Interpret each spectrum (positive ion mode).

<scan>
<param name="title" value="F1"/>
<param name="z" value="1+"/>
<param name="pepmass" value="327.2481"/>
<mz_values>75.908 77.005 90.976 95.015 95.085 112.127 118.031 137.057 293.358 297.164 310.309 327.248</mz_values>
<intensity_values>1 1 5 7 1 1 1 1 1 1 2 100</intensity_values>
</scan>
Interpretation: The ion is C17H36NaO4+. Another ion of the same compound would help confirm this. Retention time: 361 s.

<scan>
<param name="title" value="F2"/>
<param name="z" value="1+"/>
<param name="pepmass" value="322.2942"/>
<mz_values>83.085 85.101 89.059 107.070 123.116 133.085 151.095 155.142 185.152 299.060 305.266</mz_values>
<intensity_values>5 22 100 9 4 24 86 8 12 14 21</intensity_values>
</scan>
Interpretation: Tentatively 2-[2-(2-undecoxyethoxy)ethoxy]ethanol, CCCCCCCCCCCOCCOCCOCCO or a related isomer (C17H36O4, [M+NH4]+). Retention time: 362 s.
Candidates for C17H36O4 [M+NH4]+, with the chance of each: 2-[2-(2-undecoxyethoxy)ethoxy]ethanol, CCCCCCCCCCCOCCOCCOCCO 0.69 | 2-[2-[2-(9-methyldecoxy)ethoxy]ethoxy]ethanol, CC(C)CCCCCCCCOCCOCCOCCO 0.07 | none of these 0.24
Peaks: 305.266 = C17H37O4+ (loss of NH3) | 155.142 = C10H19O+ | 151.095 = C6H15O4+ | 123.116 = C9H15+ | 107.070 = C4H11O3+ | 85.101 = C6H13+ | 83.085 = C6H11+

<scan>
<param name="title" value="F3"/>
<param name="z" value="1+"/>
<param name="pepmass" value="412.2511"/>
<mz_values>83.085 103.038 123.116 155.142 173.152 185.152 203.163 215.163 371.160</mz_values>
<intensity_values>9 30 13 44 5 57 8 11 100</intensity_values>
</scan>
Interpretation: Ion C18H38NO9+, likely [M+NH4]+ of C18H34O9; structure open. Retention time: 404 s.
Peaks: 215.163 = C12H23O3+ | 203.163 = C11H23O3+ | 185.152 = C11H21O2+ | 173.152 = C10H21O2+ | 155.142 = C10H19O+ | 123.116 = C9H15+ | 103.038 = C4H7O3+ | 83.085 = C6H11+

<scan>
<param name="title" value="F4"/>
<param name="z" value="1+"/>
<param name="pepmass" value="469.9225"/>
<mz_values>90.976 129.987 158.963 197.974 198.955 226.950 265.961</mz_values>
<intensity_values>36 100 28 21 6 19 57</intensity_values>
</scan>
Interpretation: Reads as inorganic or metal-containing ion. Retention time: 430 s.

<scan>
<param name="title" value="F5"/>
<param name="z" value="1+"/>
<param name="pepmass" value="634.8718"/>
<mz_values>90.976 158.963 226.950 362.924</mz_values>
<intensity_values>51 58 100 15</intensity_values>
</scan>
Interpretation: Reads as inorganic or metal-containing ion. Retention time: 408 s.

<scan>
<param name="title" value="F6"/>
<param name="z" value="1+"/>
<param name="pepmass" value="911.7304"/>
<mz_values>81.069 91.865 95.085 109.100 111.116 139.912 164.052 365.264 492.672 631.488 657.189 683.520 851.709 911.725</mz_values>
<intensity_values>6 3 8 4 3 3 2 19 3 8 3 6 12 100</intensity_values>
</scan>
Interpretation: Precursor loses C2H4O2 to 851.709. Retention time: 418 s.

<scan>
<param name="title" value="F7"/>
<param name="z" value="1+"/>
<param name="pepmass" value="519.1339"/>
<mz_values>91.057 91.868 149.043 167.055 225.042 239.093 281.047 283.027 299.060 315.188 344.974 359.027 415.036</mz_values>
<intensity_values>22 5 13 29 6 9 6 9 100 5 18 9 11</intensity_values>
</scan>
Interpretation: Reads as siloxane background ion. Retention time: 381 s.

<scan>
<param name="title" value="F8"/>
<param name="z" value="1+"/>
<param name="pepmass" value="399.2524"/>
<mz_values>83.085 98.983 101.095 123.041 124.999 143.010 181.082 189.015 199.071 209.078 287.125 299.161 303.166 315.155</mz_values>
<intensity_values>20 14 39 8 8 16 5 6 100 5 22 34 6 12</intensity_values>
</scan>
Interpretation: Unassigned. Retention time: 365 s.

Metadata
Acquired on: Q Exactive
Sample metadata: run type: blank
Title: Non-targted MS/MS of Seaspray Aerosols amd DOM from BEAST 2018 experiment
